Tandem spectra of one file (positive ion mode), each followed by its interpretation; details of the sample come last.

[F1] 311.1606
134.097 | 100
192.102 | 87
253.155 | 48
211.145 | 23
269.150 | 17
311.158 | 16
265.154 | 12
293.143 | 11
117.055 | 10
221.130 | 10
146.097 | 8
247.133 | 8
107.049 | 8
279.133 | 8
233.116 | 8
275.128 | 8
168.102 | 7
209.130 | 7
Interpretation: Best ion formula, uncertain: C15H23N2O5+. (p = 0.61). Retention time: 5.2 min.
Assigned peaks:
  107.049 C7H7O+
  117.055 C5H9O3+
  134.097 C9H12N+
  146.097 C10H12N+
  168.102 C9H14NO2+
  192.102 C11H14NO2+
  211.145 C11H19N2O2+
  253.155 C13H21N2O3+ (C2H2O2 lost)
  269.150 C13H21N2O4+ (C2H2O lost)
  311.158 precursor

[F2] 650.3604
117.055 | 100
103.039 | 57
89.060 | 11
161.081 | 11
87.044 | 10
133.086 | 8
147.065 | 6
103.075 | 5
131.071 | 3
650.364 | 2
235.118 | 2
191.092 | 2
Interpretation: Likely COC(=O)COCCOCCOCCOCCOCCOCCOCCOCCOCCOCCOCCOCC(=O)O (C27H52O16, [M+NH4]+). Likely class: Carboxylic acids and derivatives. (p = 0.71). Retention time: 5.3 min.
Candidates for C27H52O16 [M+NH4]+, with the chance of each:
  COC(=O)COCCOCCOCCOCCOCCOCCOCCOCCOCCOCCOCCOCC(=O)O, p=0.71
  other, p=0.29
Assigned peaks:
  87.044 C4H7O2+
  89.060 C4H9O2+
  103.039 C4H7O3+
  103.075 C5H11O2+
  117.055 C5H9O3+ from *CCOCC(=O)OC
  133.086 C6H13O3+
  147.065 C6H11O4+
  161.081 C7H13O4+ from *CCOCCOCC(=O)OC
  650.364 precursor

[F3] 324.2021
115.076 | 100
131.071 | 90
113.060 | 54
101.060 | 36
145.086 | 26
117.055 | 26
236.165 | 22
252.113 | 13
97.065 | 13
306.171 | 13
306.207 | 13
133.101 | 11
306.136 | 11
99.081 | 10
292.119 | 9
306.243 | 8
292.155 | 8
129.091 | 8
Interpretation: Ion C14H30NO7+, likely [M+NH4]+ of C14H26O7; structure open. (p = 0.73). Retention time: 5.3 min.
Assigned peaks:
  97.065 C6H9O+
  99.081 C6H11O+
  101.060 C5H9O2+
  113.060 C6H9O2+
  115.076 C6H11O2+
  117.055 C5H9O3+
  129.091 C7H13O2+
  131.071 C6H11O3+
  133.101 C10H13+
  145.086 C7H13O3+

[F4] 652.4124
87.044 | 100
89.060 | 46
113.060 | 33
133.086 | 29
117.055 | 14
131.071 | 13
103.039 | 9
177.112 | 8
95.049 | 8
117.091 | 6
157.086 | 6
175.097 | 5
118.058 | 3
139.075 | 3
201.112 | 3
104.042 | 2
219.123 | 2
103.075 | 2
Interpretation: [M+NH4]+ of C28H58O15; best candidate, uncertain: HO-PEG14-OH, OCCOCCOCCOCCOCCOCCOCCOCCOCCOCCOCCOCCOCCOCCO. Likely class: Organooxygen compounds. (p = 0.68). Retention time: 5.4 min.
Candidates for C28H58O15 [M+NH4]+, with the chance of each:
  HO-PEG14-OH, OCCOCCOCCOCCOCCOCCOCCOCCOCCOCCOCCOCCOCCOCCO, p=0.68
  other, p=0.32
Assigned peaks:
  87.044 C4H7O2+
  89.060 C4H9O2+
  95.049 C6H7O+
  103.039 C4H7O3+
  113.060 C6H9O2+
  117.055 C5H9O3+
  117.091 C6H13O2+
  131.071 C6H11O3+
  133.086 C6H13O3+
  157.086 C8H13O3+
  175.097 C8H15O4+
  177.112 C8H17O4+

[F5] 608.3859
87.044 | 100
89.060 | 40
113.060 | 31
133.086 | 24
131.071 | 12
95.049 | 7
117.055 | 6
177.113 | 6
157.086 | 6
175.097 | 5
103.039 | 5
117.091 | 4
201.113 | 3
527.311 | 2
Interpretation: Likely HO-PEG13-OH, OCCOCCOCCOCCOCCOCCOCCOCCOCCOCCOCCOCCOCCO (C26H54O14, [M+NH4]+). Likely class: Organooxygen compounds. (p = 0.79). Retention time: 5.2 min.
Candidates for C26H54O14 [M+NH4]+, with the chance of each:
  HO-PEG13-OH, OCCOCCOCCOCCOCCOCCOCCOCCOCCOCCOCCOCCOCCO, p=0.79
  other, p=0.21
Assigned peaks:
  87.044 C4H7O2+
  89.060 C4H9O2+ from *CCOCCO
  95.049 C6H7O+
  103.039 C4H7O3+
  113.060 C6H9O2+
  117.055 C5H9O3+
  117.091 C6H13O2+
  131.071 C6H11O3+
  133.086 C6H13O3+ from *CCOCCOCCO
  157.086 C8H13O3+
  175.097 C8H15O4+
  177.113 C8H17O4+ from *CCOCCOCCOCCO

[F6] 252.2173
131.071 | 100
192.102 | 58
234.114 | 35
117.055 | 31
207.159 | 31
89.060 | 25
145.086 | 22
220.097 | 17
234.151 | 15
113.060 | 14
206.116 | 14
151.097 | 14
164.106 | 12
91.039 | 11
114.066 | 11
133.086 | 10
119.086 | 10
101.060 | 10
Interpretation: Ion C12H30NO4+, likely [M+NH4]+ of C12H26O4; structure open. (p = 0.79). Retention time: 5.3 min.
Assigned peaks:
  89.060 C4H9O2+
  91.039 C3H7O3+
  101.060 C5H9O2+
  113.060 C6H9O2+
  117.055 C5H9O3+
  119.086 C9H11+
  131.071 C6H11O3+
  133.086 C6H13O3+
  151.097 C6H15O4+
  207.159 C10H23O4+ (C2H7N lost)

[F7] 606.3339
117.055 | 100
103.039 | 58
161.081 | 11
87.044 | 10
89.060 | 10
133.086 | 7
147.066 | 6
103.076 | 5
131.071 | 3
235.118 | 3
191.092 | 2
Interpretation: Likely COC(=O)COCCOCCOCCOCCOCCOCCOCCOCCOCCOCCOCC(=O)O (C25H48O15, [M+NH4]+). Likely class: Carboxylic acids and derivatives. (p = 0.71). Retention time: 5.2 min.
Candidates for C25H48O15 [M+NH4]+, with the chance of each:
  COC(=O)COCCOCCOCCOCCOCCOCCOCCOCCOCCOCCOCC(=O)O, p=0.71
  other, p=0.29
Assigned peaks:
  87.044 C4H7O2+
  89.060 C4H9O2+
  103.039 C4H7O3+
  103.076 C5H11O2+
  117.055 C5H9O3+ from *CCOCC(=O)OC
  133.086 C6H13O3+
  147.066 C6H11O4+
  161.081 C7H13O4+ from *CCOCCOCC(=O)OC

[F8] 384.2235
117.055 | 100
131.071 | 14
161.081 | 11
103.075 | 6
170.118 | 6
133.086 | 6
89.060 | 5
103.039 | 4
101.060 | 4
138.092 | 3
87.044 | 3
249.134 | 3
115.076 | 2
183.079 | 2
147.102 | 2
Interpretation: Ion C16H34NO9+, likely [M+NH4]+ of C16H30O9; structure open. Likely class: Carboxylic acids and derivatives. A better scan would help confirm this. (p = 0.87). Retention time: 5.3 min.
Assigned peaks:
  89.060 C4H9O2+
  103.039 C4H7O3+
  103.075 C5H11O2+
  117.055 C5H9O3+
  131.071 C6H11O3+
  133.086 C6H13O3+
  161.081 C7H13O4+
  170.118 C9H16NO2+

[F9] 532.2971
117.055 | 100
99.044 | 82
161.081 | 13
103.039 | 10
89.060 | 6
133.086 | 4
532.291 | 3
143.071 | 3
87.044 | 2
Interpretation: [M+NH4]+ of C22H42O13; a weak lead is O=C(O)CCOCCOCCOCCOCCOCCOCCOCCOCCOCCC(=O)O or something close to it. Likely class: Carboxylic acids and derivatives. (p = 0.51). Retention time: 5.1 min.
Candidates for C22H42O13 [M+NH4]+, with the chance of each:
  O=C(O)CCOCCOCCOCCOCCOCCOCCOCCOCCOCCC(=O)O, p=0.38
  O=C(CCOCCC(=O)OCCOCCOCCOCCO)OCCOCCOCCOCCO (in silico), p=0.05
  other, p=0.57
Assigned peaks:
  89.060 C4H9O2+
  99.044 C5H7O2+
  103.039 C4H7O3+
  117.055 C5H9O3+
  133.086 C6H13O3+
  161.081 C7H13O4+

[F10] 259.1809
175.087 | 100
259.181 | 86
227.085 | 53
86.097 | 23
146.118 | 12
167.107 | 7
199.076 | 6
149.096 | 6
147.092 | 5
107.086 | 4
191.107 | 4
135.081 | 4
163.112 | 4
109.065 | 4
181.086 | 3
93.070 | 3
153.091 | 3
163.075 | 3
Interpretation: Ion formula C16H23N2O+; adduct and structure open. A better scan would help confirm this. (p = 0.93). Retention time: 5.2 min.
Assigned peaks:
  86.097 C5H12N+
  107.086 C8H11+
  135.081 C9H11O+
  147.092 C9H11N2+
  149.096 C10H13O+
  175.087 C10H11N2O+ (C6H12 lost)
  259.181 precursor

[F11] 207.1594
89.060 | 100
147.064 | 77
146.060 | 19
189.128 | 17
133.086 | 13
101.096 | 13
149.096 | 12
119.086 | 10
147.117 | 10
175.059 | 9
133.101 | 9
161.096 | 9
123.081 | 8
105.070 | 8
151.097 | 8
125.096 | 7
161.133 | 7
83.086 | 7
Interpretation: [M+H]+ of C10H22O4; a weak lead is Triethylene glycol monobutyl ether, CCCCOCCOCCOCCO or something close to it. Likely class: Organooxygen compounds. (p = 0.66). Retention time: 5.3 min.
Candidates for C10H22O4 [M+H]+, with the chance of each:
  Triethylene glycol monobutyl ether, CCCCOCCOCCOCCO, p=0.13
  other, p=0.87
Assigned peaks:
  83.086 C6H11+
  89.060 C4H9O2+
  101.096 C6H13O+
  105.070 C8H9+
  119.086 C9H11+ (CH12O4 lost)
  123.081 C8H11O+ (C2H12O3 lost)
  125.096 C8H13O+ (C2H10O3 lost)
  133.086 C6H13O3+ (C4H10O lost)
  151.097 C6H15O4+ (C4H8 lost)

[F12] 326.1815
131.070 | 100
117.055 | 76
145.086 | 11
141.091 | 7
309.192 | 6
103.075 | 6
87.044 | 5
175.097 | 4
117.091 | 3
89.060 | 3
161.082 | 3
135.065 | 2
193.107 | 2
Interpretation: Best ion formula, uncertain: C13H28NO8+. (p = 0.58). Retention time: 5.2 min.
Candidates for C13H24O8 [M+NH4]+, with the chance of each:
  COC(=O)CCOCCOCCOCCOCCC(=O)O, p=0.18
  COC(=O)COCCOCCOCCOCCOCC=O, p=0.05
  other, p=0.77
Assigned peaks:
  87.044 C4H7O2+
  103.075 C5H11O2+
  117.055 C5H9O3+
  131.070 C6H11O3+
  141.091 C8H13O2+
  145.086 C7H13O3+
  175.097 C8H15O4+

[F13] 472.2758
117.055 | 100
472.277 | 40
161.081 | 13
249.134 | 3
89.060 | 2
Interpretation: Ion C20H42NO11+, likely [M+NH4]+ of C20H38O11; structure open. (p = 0.89). Retention time: 5.2 min.
Candidates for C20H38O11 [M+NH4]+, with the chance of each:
  CCOC(=O)CCOCCOCCOCCOCCOCCOCCOCC(=O)OC, p=0.12
  COC(=O)COCCOCCOCCOCCOCCOCCOCCOCC(C)=O (in silico), p=0.05
  COC(=O)CCCOCCOCCOCCOCCOCCOCCOCC(=O)OC (in silico), p=0.03
  other, p=0.80
Assigned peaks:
  117.055 C5H9O3+
  161.081 C7H13O4+
  472.277 precursor

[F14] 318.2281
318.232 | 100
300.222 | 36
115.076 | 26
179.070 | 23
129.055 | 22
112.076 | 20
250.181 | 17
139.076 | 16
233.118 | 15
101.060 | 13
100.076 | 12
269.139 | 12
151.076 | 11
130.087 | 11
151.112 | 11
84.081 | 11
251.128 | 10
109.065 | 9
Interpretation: Fragments with one fitting formula: 130.087 C6H12NO2+, 129.055 C6H9O3+, 115.076 C6H11O2+, 112.076 C6H10NO+, 109.065 C7H9O+, 101.060 C5H9O2+, 100.076 C5H10NO+, 84.081 C5H10N+. Often a marker: 84.081 (lysine or pipecolate immonium); isomers are possible. No formula scored well. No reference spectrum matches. Retention time: 5.3 min.

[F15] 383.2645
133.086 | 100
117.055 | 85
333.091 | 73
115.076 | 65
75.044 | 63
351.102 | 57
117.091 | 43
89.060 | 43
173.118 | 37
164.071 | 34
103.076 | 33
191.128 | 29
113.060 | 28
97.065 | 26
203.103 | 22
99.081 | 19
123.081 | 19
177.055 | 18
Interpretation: Best ion formula, uncertain: C18H39O8+. The call may need more than this one scan. (p = 0.54). Retention time: 5.2 min.
Assigned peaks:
  75.044 C3H7O2+
  89.060 C4H9O2+
  97.065 C6H9O+
  99.081 C6H11O+
  103.076 C5H11O2+
  113.060 C6H9O2+
  115.076 C6H11O2+
  117.055 C5H9O3+
  117.091 C6H13O2+
  123.081 C8H11O+
  133.086 C6H13O3+
  173.118 C9H17O3+
  191.128 C9H19O4+

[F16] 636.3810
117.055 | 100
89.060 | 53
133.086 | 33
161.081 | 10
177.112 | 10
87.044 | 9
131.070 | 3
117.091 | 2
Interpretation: Likely COC(=O)COCCOCCOCCOCCOCCOCCOCCOCCOCCOCCOCCOCCO (C27H54O15, [M+NH4]+). Likely class: Carboxylic acids and derivatives. (p = 0.74). Retention time: 5.2 min.
Candidates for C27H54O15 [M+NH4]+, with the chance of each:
  COC(=O)COCCOCCOCCOCCOCCOCCOCCOCCOCCOCCOCCOCCO, p=0.74
  O=C(O)CCOCCOCCOCCOCCOCCOCCOCCOCCOCCOCCOCCOCCO, p=0.06
  other, p=0.20
Assigned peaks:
  87.044 C4H7O2+
  89.060 C4H9O2+ from *CCOCCO
  117.055 C5H9O3+
  133.086 C6H13O3+ from *CCOCCOCCO
  161.081 C7H13O4+
  177.112 C8H17O4+ from *CCOCCOCCOCCO

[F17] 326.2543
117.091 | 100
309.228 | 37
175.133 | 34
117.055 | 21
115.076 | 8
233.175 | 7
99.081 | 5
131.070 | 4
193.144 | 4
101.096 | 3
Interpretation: [M+NH4]+ of C15H32O6; a weak lead is PPG (5), CC(O)COC(C)COC(C)COC(C)COC(C)CO or something close to it. Likely class: Organooxygen compounds. (p = 0.56). Retention time: 5.4 min.
Candidates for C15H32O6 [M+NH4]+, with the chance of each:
  PPG (5), CC(O)COC(C)COC(C)COC(C)COC(C)CO, p=0.33
  OCCCOCCCOCCCOCCCOCCCO, p=0.22
  CC(O)COCC(C)OCC(C)OCC(C)OCC(C)O (in silico), p=0.06
  CC(O)COC(C)COCC(C)OCC(C)OCC(C)O, p=0.04
  CC(O)COCC(C)OC(C)COCC(C)OC(C)CO, p=0.03
  other, p=0.32
Assigned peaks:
  99.081 C6H11O+
  115.076 C6H11O2+
  117.055 C5H9O3+
  117.091 C6H13O2+
  175.133 C9H19O3+
  233.175 C12H25O4+ (C3H11NO2 lost)
  309.228 C15H33O6+ (NH3 lost)

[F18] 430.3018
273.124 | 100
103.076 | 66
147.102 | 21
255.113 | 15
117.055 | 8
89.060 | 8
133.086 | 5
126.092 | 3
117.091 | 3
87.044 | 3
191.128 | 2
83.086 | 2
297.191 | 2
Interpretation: Ion C19H44NO9+, likely [M+NH4]+ of C19H40O9; structure open. Some main peaks are unassigned, so the spectrum may be mixed. Retention time: 5.1 min.

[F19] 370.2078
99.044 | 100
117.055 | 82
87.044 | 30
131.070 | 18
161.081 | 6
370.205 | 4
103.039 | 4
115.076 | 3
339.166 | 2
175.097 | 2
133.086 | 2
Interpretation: [M+NH4]+ of C15H28O9; a weak lead is COC(=O)CCOCCOCCOCCOCCOCCC(=O)O or something close to it. Likely class: Carboxylic acids and derivatives. (p = 0.51). Retention time: 5.2 min.
Candidates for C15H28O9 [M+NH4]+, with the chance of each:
  COC(=O)CCOCCOCCOCCOCCOCCC(=O)O, p=0.36
  COC(=O)CCOCCOCCOCCOCCOCC(=O)OC, p=0.16
  other, p=0.48
Assigned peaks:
  87.044 C4H7O2+
  99.044 C5H7O2+
  117.055 C5H9O3+
  131.070 C6H11O3+
  161.081 C7H13O4+
  370.205 precursor

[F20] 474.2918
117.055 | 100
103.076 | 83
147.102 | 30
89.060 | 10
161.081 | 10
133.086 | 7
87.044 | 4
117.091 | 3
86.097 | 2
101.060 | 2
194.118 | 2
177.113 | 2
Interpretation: [M+NH4]+ of C20H40O11; best candidate, uncertain: COCCOCCOCCOCCOCCOCCOCCOCCOCC(=O)OC. Likely class: Carboxylic acids and derivatives. (p = 0.68). Retention time: 5.3 min.
Candidates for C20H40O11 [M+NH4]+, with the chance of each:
  COCCOCCOCCOCCOCCOCCOCCOCCOCC(=O)OC, p=0.68
  COCCOCCOCCOCCOCCOCCOCCOCCOCCC(=O)O, p=0.05
  other, p=0.27
Assigned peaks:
  89.060 C4H9O2+
  103.076 C5H11O2+
  117.055 C5H9O3+
  133.086 C6H13O3+
  147.102 C7H15O3+
  161.081 C7H13O4+

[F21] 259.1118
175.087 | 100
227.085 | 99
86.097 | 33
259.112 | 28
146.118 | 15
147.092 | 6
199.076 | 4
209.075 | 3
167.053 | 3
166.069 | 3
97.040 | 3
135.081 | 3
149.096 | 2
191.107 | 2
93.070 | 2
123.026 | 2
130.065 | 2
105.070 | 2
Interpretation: [M+H]+ of C11H18N2O3S; best candidate, uncertain: COC(=O)CCCCC1SCC2NC(=O)NC21. Likely class: Biotin and derivatives. (p = 0.59). Retention time: 5.1 min.
Candidates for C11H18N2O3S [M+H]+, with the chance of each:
  COC(=O)CCCCC1SCC2NC(=O)NC21, p=0.59
  other, p=0.41
Assigned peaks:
  86.097 C5H12N+
  146.118 C7H16NO2+
  147.092 C9H11N2+
  175.087 C10H11N2O+ (CH8O2S lost)
  227.085 C10H15N2O2S+ (CH4O lost)
  259.112 precursor

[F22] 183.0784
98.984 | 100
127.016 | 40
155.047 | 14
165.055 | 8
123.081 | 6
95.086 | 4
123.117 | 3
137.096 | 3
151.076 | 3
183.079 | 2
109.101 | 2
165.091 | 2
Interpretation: Best structure, with high confidence: Triethyl phosphate, CCOP(=O)(OCC)OCC (C6H15O4P, [M+H]+). Likely class: Organic phosphoric acids and derivatives. A better scan would help confirm this. (p = 0.91). Retention time: 5.3 min.
Candidates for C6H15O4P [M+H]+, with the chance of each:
  Triethyl phosphate, CCOP(=O)(OCC)OCC, p=0.91
  other, p=0.09
Assigned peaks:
  98.984 H4O4P+ (C6H12 lost)
  127.016 C2H8O4P+ (C4H8 lost)
  155.047 C4H12O4P+ (C2H4 lost)
  183.079 precursor

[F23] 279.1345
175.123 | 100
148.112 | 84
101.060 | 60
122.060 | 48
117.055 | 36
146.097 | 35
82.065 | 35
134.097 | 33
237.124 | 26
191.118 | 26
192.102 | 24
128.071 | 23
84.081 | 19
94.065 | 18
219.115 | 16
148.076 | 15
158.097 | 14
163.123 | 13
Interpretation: Best ion formula, uncertain: C14H19N2O4+. (p = 0.52). Retention time: 5.3 min.
Assigned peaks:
  82.065 C5H8N+
  84.081 C5H10N+
  94.065 C6H8N+
  101.060 C5H9O2+
  117.055 C5H9O3+
  122.060 C7H8NO+
  128.071 C6H10NO2+
  134.097 C9H12N+
  146.097 C10H12N+
  148.076 C9H10NO+
  148.112 C10H14N+
  158.097 C11H12N+
  163.123 C10H15N2+
  175.123 C11H15N2+
  191.118 C11H15N2O+ (C3H4O3 lost)
  192.102 C11H14NO2+ (C3H5NO2 lost)
  237.124 C12H17N2O3+ (C2H2O lost)

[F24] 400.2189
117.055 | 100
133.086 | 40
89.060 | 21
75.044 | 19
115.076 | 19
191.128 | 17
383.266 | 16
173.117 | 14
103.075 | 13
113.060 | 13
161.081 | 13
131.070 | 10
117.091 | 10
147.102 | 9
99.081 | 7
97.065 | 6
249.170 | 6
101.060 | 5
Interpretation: Ion C16H34NO10+, likely [M+NH4]+ of C16H30O10; structure open. (p = 0.71). Retention time: 5.1 min.
Candidates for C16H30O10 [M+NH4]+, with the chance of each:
  COC(=O)COCCOCCOCCOCCOCCOCC(=O)OC, p=0.30
  O=C(O)CCOCCOCCOCCOCCOCCOCCC(=O)O, p=0.26
  other, p=0.44
Assigned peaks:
  75.044 C3H7O2+
  89.060 C4H9O2+
  97.065 C6H9O+
  99.081 C6H11O+
  101.060 C5H9O2+
  103.075 C5H11O2+
  113.060 C6H9O2+
  115.076 C6H11O2+
  117.055 C5H9O3+
  117.091 C6H13O2+
  131.070 C6H11O3+
  133.086 C6H13O3+
  147.102 C7H15O3+
  161.081 C7H13O4+
  173.117 C9H17O3+
  191.128 C9H19O4+
  249.170 C12H25O5+

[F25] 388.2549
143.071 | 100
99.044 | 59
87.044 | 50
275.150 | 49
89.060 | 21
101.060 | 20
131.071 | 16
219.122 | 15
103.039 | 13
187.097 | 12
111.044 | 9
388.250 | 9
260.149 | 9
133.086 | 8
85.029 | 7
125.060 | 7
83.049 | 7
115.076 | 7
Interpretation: Best ion formula, uncertain: C16H38NO9+. (p = 0.58). Retention time: 5.2 min.
Assigned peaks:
  83.049 C5H7O+
  85.029 C4H5O2+
  87.044 C4H7O2+
  89.060 C4H9O2+
  99.044 C5H7O2+
  101.060 C5H9O2+
  103.039 C4H7O3+
  111.044 C6H7O2+
  115.076 C6H11O2+
  125.060 C7H9O2+
  131.071 C6H11O3+
  133.086 C6H13O3+
  143.071 C7H11O3+
  187.097 C9H15O4+
  275.150 C13H23O6+

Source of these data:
Source given for the study: environmental samples
Instrument: Q Exactive
Study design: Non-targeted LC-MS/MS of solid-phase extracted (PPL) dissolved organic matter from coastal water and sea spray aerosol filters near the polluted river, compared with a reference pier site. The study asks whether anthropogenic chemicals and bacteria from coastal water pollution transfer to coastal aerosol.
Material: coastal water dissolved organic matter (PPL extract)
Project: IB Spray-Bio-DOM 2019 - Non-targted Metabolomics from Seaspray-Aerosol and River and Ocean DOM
